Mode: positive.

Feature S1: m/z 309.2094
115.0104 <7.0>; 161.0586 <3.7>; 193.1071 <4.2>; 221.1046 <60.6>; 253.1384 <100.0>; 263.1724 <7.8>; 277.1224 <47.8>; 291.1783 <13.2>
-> Composition C18H29O4+; not identified further. A better scan would help confirm this. Some main peaks are unassigned, so the spectrum may be mixed. Retention time: 11.8 min.

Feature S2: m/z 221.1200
165.0565 <30.4> "C9H9O3+"; 179.1087 <18.4> "C11H15O2+"; 193.1244 <1.5> "C12H17O2+"; 203.1090 <2.1> "C13H15O2+"; 221.1199 <100.0> "precursor"
-> C13H17O3+; most likely C13H16O3 as [M+H]+. No structure assigned. Retention time: 12.1 min.

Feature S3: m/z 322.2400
156.1807 <3.2>; 262.1322 <7.9>; 277.1658 <7.1>; 280.1937 <5.8> "C16H26NO3+"; 286.2480 <10.1>; 287.2845 <6.4>; 290.2766 <4.0>; 304.2716 <50.1>; 305.2164 <100.0> "C19H29O3+"; 313.6714 <3.5>
-> Composition C19H32NO3+; not identified further. A better scan would help confirm this. Retention time: 12.2 min.

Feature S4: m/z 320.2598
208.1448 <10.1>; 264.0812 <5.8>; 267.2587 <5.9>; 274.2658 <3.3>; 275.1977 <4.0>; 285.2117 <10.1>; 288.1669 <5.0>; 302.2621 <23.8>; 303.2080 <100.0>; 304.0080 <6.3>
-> Best ion formula, uncertain: C20H34NO2+. A better scan would help confirm this. Retention time: 12.3 min.

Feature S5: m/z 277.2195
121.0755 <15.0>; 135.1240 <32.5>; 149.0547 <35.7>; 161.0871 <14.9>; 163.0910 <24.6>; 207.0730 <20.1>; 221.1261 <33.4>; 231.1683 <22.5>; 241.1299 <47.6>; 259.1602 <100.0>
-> Best ion formula, uncertain: C18H29O2+. A better scan would help confirm this. Some main peaks are unassigned, so the spectrum may be mixed. Retention time: 12.4 min.

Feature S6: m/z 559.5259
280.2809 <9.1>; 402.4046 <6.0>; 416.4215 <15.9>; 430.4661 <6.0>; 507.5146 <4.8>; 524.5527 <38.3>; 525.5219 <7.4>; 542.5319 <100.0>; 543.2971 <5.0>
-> Likely inorganic or metal-containing ion. Retention time: 13.1 min.

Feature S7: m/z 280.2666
95.0866 <16.4> "C7H11+"; 97.1022 <7.9> "C7H13+"; 109.1024 <17.7> "C8H13+"; 114.0926 <8.1> "C6H12NO+"; 123.1181 <10.8> "C9H15+"; 149.1341 <8.6> "C11H17+"; 165.1654 <8.3> "C12H21+"; 245.2290 <51.9> "C18H29+"; 263.2397 <69.6> "C18H31O+"; 280.2666 <100.0> "precursor"
-> A weak lead: FA 18:2 amide, C18H33NO, [M+H]+. A better scan would help confirm this. Retention time: 13.1 min.

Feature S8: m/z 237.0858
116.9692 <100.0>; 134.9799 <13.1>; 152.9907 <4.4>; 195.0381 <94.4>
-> Reads as calcium adduct ion (CaC8H21O3S+). A better scan would help confirm this. Retention time: 13.3 min.

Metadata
Organism or sample type: Mus musculus
MS platform: LTQ Orbitrap Velos
Preparation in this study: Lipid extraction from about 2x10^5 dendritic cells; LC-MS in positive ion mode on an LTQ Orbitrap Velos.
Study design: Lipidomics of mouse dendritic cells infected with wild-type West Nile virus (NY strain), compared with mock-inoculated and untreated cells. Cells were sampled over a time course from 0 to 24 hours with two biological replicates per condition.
This injection: material: dendritic cells; time: 0 h; method: lipidomics, positive mode, LTQ Orbitrap Velos; treatment: untreated
Dataset: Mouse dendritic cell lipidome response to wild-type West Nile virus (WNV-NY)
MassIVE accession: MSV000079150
